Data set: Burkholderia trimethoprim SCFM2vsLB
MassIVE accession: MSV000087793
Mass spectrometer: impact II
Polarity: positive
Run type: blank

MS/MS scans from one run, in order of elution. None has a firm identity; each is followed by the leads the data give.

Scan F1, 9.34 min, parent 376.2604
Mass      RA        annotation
126.055   35        C6H8NO2+
209.129   150       C11H17N2O2+ (C10H17NO lost)
275.177   70        C16H23N2O2+ (C5H11NO lost)
292.203   175
302.186   140       C17H24N3O2+ (C4H10O lost)
376.259   999       precursor
Call: Likely formula C21H33N3O3 ([M+H]+, ion C21H34N3O3+). Class: Benzene and substituted derivatives.
Structure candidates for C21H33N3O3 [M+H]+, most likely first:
- CC(C)(C)C(=O)Nc1cc(NC(=O)C(C)(C)C)cc(NC(=O)C(C)(C)C)c1, p=0.46
- something else, p=0.54

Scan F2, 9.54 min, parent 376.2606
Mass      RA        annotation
125.072   36        C6H9N2O+
209.129   165       C11H17N2O2+ (C10H17NO lost)
275.176   89        C16H23N2O2+ from *c1cc(NC(=O)C(C)(C)C)cc(NC(=O)C(C)(C)C)c1
292.202   137       C16H26N3O2+ from *Nc1cc(NC(=O)C(C)(C)C)cc(NC(=O)C(C)(C)C)c1
302.187   143       C17H24N3O2+ (C4H10O lost)
376.259   999       precursor
Call: [M+H]+ of C21H33N3O3, probably CC(C)(C)C(=O)Nc1cc(NC(=O)C(C)(C)C)cc(NC(=O)C(C)(C)C)c1. Class: Benzene and substituted derivatives.
Structure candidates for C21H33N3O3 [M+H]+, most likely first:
- CC(C)(C)C(=O)Nc1cc(NC(=O)C(C)(C)C)cc(NC(=O)C(C)(C)C)c1, p=0.71
- something else, p=0.29

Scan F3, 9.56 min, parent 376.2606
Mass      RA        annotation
126.056   42        C6H8NO2+
209.129   153       C11H17N2O2+ (C10H17NO lost)
218.130   84
292.202   191       C16H26N3O2+ (C5H8O lost)
302.187   153       C17H24N3O2+ (C4H10O lost)
376.259   999       precursor
Call: Tentatively CC(C)(C)C(=O)Nc1cc(NC(=O)C(C)(C)C)cc(NC(=O)C(C)(C)C)c1 (C21H33N3O3, [M+H]+).
Structure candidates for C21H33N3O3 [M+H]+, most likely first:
- CC(C)(C)C(=O)Nc1cc(NC(=O)C(C)(C)C)cc(NC(=O)C(C)(C)C)c1, p=0.68
- N-[3,5-bis(2-methylbutanoylamino)phenyl]-2-methylbutanamide, CCC(C)C(=O)Nc1cc(NC(=O)C(C)CC)cc(NC(=O)C(C)CC)c1, p=0.06
- N-[3,5-bis(3-methylbutanoylamino)phenyl]-3-methylbutanamide, CC(C)CC(=O)Nc1cc(NC(=O)CC(C)C)cc(NC(=O)CC(C)C)c1, p=0.03
- something else, p=0.23

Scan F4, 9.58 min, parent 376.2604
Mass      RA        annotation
125.071   35        C6H9N2O+
209.128   173       C11H17N2O2+ (C10H17NO lost)
218.129   74        C12H16N3O+ (C9H18O2 lost)
275.176   85        C16H23N2O2+ (C5H11NO lost)
292.202   186       C16H26N3O2+ (C5H8O lost)
302.186   134       C17H24N3O2+ (C4H10O lost)
376.259   999       precursor
Call: Tentatively CC(C)(C)C(=O)Nc1cc(NC(=O)C(C)(C)C)cc(NC(=O)C(C)(C)C)c1 (C21H33N3O3, [M+H]+). Class: Benzene and substituted derivatives.
Structure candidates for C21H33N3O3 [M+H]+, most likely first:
- CC(C)(C)C(=O)Nc1cc(NC(=O)C(C)(C)C)cc(NC(=O)C(C)(C)C)c1, p=0.68
- something else, p=0.32
